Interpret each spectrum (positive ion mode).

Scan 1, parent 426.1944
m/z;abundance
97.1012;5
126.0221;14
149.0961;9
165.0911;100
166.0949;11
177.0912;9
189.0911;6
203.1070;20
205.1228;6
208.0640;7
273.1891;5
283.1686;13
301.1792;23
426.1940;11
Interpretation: Ion C21H32NO6S+, likely [M+H]+ of C21H31NO6S; structure open. (p = 0.83). RT = 3.4 min.
Fragment ions: 97.1012: C7H13+ | 126.0221: C2H8NO3S+ | 149.0961: C10H13O+ | 165.0911: C10H13O2+ | 177.0912: C11H13O2+ | 189.0911: C12H13O2+ | 203.1070: C13H15O2+ | 205.1228: C13H17O2+ | 208.0640: C7H14NO4S+ | 273.1891: C15H29O2S+ | 283.1686: C19H23O2+ | 301.1792: C19H25O3+ | 426.1940: precursor

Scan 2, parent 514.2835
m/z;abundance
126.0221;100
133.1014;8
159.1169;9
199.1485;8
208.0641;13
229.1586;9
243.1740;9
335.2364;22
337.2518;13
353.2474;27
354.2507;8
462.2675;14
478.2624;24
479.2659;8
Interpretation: [M+H]+ of C26H43NO7S; best candidate, uncertain: 7-oxo-taurodeoxycholate, CC(CCC(=O)NCCS(=O)(=O)O)C1CCC2C3C(=O)CC4CC(O)CCC4(C)C3CC(O)C12C. Class: Steroids and steroid derivatives. (p = 0.50). RT = 3.3 min.
Fragment ions: 126.0221: C2H8NO3S+ | 133.1014: C10H13+ | 159.1169: C12H15+ | 199.1485: C15H19+ | 208.0641: C7H14NO4S+ | 229.1586: C16H21O+ | 243.1740: C17H23O+ | 335.2364: C24H31O+ | 337.2518: C24H33O+ | 353.2474: C24H33O2+ | 478.2624: C26H40NO5S+ loss of 2 H2O
Ranked candidates for C26H43NO7S [M+H]+: 7-oxo-taurodeoxycholate, CC(CCC(=O)NCCS(=O)(=O)O)C1CCC2C3C(=O)CC4CC(O)CCC4(C)C3CC(O)C12C (50%) | none of these (50%)

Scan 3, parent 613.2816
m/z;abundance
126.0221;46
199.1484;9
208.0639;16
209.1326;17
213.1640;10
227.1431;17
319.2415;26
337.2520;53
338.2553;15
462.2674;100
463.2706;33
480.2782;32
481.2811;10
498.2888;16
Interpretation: Tentatively 3-Sulfocholyltaurine, CC(CCC(=O)NCCS(=O)(=O)O)C1CCC2C3C(O)CC4CC(OS(=O)(=O)O)CCC4(C)C3CC(O)C12C or a related isomer (C26H45NO10S2, [M+NH4]+). Class: Steroids and steroid derivatives. (p = 0.52). RT = 3.4 min.
Fragment ions: 126.0221: C2H8NO3S+ | 199.1484: C15H19+ | 208.0639: C7H14NO4S+ | 213.1640: C16H21+ | 227.1431: C16H19O+ | 462.2674: C22H40NO9+ | 498.2888: C23H48NO6S2+
Ranked candidates for C26H45NO10S2 [M+NH4]+: 3-Sulfocholyltaurine, CC(CCC(=O)NCCS(=O)(=O)O)C1CCC2C3C(O)CC4CC(OS(=O)(=O)O)CCC4(C)C3CC(O)C12C (28%) | CC(CCC(=O)NCCS(=O)(=O)O)C1CCC2C3C(OS(=O)(=O)O)CC4CC(O)CCC4(C)C3CC(O)C12C (14%) | CC(CCC(=O)NCCS(=O)(=O)O)C1CCC2C3C(O)CC4CC(O)CCC4(C)C3CC(OS(=O)(=O)O)C12C (in silico) (3%) | none of these (55%)

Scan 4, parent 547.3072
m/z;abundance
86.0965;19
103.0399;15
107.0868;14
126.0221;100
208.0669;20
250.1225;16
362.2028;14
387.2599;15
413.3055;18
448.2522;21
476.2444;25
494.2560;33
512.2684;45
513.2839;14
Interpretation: Best ion formula, uncertain: C26H47N2O8S+. This ion alone may not settle the call. (p = 0.65). RT = 3.4 min.
Fragment ions: 86.0965: C5H12N+ | 103.0399: C4H7O3+ | 126.0221: C2H8NO3S+ | 208.0669: C10H12N2OS+• | 250.1225: C17H16NO+ | 448.2522: C25H38NO4S+ loss of CH9NO4 | 494.2560: C26H40NO6S+ loss of 2 H2O + NH3 | 512.2684: C26H42NO7S+ loss of H2O + NH3

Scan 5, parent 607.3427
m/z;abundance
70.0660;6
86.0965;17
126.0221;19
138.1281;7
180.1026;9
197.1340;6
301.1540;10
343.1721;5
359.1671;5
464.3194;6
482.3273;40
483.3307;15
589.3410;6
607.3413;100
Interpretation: Fragments with one fitting formula: 138.1281 C9H16N+, 86.0965 C5H12N+, 70.0660 C4H8N+. Possible markers: 86.0965 (leucine or isoleucine immonium), 70.0660 (proline immonium). RT = 3.4 min

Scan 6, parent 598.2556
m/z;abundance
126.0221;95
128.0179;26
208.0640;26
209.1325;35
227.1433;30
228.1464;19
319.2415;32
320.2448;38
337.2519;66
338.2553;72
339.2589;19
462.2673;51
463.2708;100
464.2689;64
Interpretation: Unknown. RT = 3.3 min

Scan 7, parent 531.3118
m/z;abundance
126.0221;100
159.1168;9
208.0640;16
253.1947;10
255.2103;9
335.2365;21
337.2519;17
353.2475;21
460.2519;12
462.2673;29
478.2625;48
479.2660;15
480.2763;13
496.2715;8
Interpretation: Best ion formula, uncertain: C26H47N2O7S+. (p = 0.67). RT = 3.4 min.
Fragment ions: 126.0221: C2H8NO3S+ | 159.1168: C12H15+ | 208.0640: C7H14NO4S+ | 253.1947: C19H25+ | 255.2103: C19H27+ | 460.2519: C26H38NO4S+ loss of H9NO3 | 478.2625: C26H40NO5S+ loss of 2 H2O + NH3 | 496.2715: C26H42NO6S+ loss of H2O + NH3
Ranked candidates for C26H43NO7S [M+NH4]+: CC(CCC(=O)NCCS(=O)(=O)O)C1CCC2C3C(=O)C(O)C4CC(O)CCC4(C)C3CCC12C (in silico) (14%) | none of these (86%)

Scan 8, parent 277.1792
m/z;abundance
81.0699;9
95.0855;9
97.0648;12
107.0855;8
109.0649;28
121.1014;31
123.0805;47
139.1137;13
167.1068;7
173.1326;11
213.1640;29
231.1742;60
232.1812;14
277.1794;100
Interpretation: [M+H]+ of C17H24O3; best candidate, uncertain: 13-Keto-8(14)-Podocarpen-18-oic acid, CC1(C(=O)O)CCCC2(C)C3CCC(=O)C=C3CCC12. (p = 0.61). RT = 3.3 min.
Fragment ions: 81.0699: C6H9+ | 95.0855: C7H11+ | 97.0648: C6H9O+ | 107.0855: C8H11+ | 109.0649: C7H9O+ | 121.1014: C9H13+ | 123.0805: C8H11O+ | 167.1068: C10H15O2+ | 173.1326: C13H17+ | 213.1640: C16H21+ loss of CH2O2 + H2O | 231.1742: C16H23O+ loss of CH2O2 | 232.1812: C16H24O+• | 277.1794: precursor
Ranked candidates for C17H24O3 [M+H]+: 13-Keto-8(14)-Podocarpen-18-oic acid, CC1(C(=O)O)CCCC2(C)C3CCC(=O)C=C3CCC12 (61%) | CC1(C(=O)O)CCC2C(CCC3=CC(=O)CCC32C)C1 (4%) | CC(C)=C1CC(C)(C(=O)O)C23CCCC12CC(=O)CC3 (3%) | none of these (32%)

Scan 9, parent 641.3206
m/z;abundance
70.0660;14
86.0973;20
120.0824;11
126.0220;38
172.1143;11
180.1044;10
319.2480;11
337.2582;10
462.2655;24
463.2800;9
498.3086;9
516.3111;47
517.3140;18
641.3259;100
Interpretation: Fragments with one fitting formula: 86.0973 C5H12N+, 70.0660 C4H8N+. Possible markers: 86.0973 (leucine or isoleucine immonium), 70.0660 (proline immonium). RT = 3.4 min

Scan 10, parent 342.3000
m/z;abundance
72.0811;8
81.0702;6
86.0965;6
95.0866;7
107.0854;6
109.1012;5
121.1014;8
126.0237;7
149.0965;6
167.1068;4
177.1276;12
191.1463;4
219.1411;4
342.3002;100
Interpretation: Best ion formula, uncertain: C20H40NO3+. (p = 0.73). RT = 3.3 min.
Fragment ions: 72.0811: C4H10N+ | 81.0702: C6H9+ | 86.0965: C5H12N+ | 95.0866: C7H11+ | 107.0854: C8H11+ | 109.1012: C8H13+ | 121.1014: C9H13+ | 149.0965: C10H13O+ | 167.1068: C10H15O2+ | 177.1276: C12H17O+ | 342.3002: precursor

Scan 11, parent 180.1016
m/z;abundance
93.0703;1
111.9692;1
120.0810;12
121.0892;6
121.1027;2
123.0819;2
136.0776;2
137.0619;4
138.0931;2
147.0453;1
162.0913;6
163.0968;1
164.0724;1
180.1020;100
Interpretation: Ion C10H14NO2+, likely [M+H]+ of C10H13NO2; structure open. This scan alone may not settle the call. (p = 0.80). RT = 3.4 min.
Fragment ions: 93.0703: C7H9+ loss of C3H5NO2 | 120.0810: C8H10N+ loss of C2H4O2 | 121.0892: C8H11N+• | 162.0913: C10H12NO+ loss of H2O | 180.1020: precursor

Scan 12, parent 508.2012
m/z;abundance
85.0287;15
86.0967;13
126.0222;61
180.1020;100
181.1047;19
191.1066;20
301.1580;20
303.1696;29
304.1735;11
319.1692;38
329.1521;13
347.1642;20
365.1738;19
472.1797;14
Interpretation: Best ion formula, uncertain: C25H34NO8S+. (p = 0.76). RT = 3.4 min.
Fragment ions: 85.0287: C4H5O2+ | 86.0967: C5H12N+ | 126.0222: C2H8NO3S+ | 180.1020: C10H14NO2+ | 191.1066: C12H15O2+ | 301.1580: C22H21O+ | 319.1692: C22H23O2+ | 329.1521: C23H21O2+ | 347.1642: C23H23O3+ | 365.1738: C23H25O4+ | 472.1797: C25H30NO6S+ loss of 2 H2O

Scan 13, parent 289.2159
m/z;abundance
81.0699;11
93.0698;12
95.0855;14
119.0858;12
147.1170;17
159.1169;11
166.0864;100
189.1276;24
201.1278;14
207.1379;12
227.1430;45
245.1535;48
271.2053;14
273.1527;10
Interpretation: Ion formula C19H29O2+; adduct and structure open. This scan alone may not settle the call. (p = 0.91). RT = 3.4 min.
Fragment ions: 81.0699: C6H9+ | 93.0698: C7H9+ | 95.0855: C7H11+ | 119.0858: C9H11+ | 147.1170: C11H15+ | 159.1169: C12H15+ | 189.1276: C13H17O+ | 201.1278: C14H17O+ loss of C5H12O | 207.1379: C13H19O2+ loss of C6H10 | 227.1430: C16H19O+ loss of C3H10O | 245.1535: C16H21O2+ loss of C3H8 | 271.2053: C19H27O+ loss of H2O

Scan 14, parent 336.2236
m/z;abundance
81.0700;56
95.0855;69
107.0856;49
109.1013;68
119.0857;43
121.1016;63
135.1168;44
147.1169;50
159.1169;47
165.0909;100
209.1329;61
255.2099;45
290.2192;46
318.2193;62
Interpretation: Best ion formula, uncertain: C20H31O4+. The selected precursor is its M+1 isotope peak. (p = 0.79). RT = 3.4 min

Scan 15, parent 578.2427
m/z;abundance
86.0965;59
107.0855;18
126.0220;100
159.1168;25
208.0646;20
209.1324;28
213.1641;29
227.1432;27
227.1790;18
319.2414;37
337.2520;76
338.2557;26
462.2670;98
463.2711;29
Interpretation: Tentatively 3-Sulfocholyltaurine, CC(CCC(=O)NCCS(=O)(=O)O)C1CCC2C3C(O)CC4CC(OS(=O)(=O)O)CCC4(C)C3CC(O)C12C or a related isomer (C26H45NO10S2, [M+H-H2O]+). Class: Steroids and steroid derivatives. (p = 0.52). RT = 3.4 min.
Fragment ions: 86.0965: C5H12N+ | 107.0855: C8H11+ | 126.0220: C2H8NO3S+ | 159.1168: C12H15+ | 208.0646: C7H14NO4S+ | 209.1324: C16H17+ | 213.1641: C16H21+ | 227.1432: C16H19O+ | 227.1790: C17H23+ | 319.2414: C24H31+ | 337.2520: C24H33O+ | 462.2670: C22H40NO9+
Ranked candidates: 3-Sulfocholyltaurine, CC(CCC(=O)NCCS(=O)(=O)O)C1CCC2C3C(O)CC4CC(OS(=O)(=O)O)CCC4(C)C3CC(O)C12C as [M+H-H2O]+ (20%) | CC(CCC(=O)NCCS(=O)(=O)O)C1CCC2C3C(OS(=O)(=O)O)CC4CC(O)CCC4(C)C3CC(O)C12C as [M+H-H2O]+ (7%) | CC(CCC(=O)NCCS(=O)(=O)O)C1CCC2C3C(O)C=C4CC(OS(=O)(=O)O)CCC4(C)C3CCC12C as [M+H]+ (6%) | none of these (67%)

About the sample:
Species: Mus musculus
Mass spectrometer: Q-Exactive
Preparation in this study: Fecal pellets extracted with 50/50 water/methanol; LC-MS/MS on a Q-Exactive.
Setting: In chamber
Dose: 6 weeks
Extract: 50/50 water/methanol
Treatment: intermittent hypoxia (IHH)
Genotype: LDLR knockout
Time: collection 7
Material: feces
Cage: 5
Latitude and longitude as deposited: 32.84 N, 117.26 W
Medium: high-fat diet
Data set: Mouse Fecal Metabolites
Accession: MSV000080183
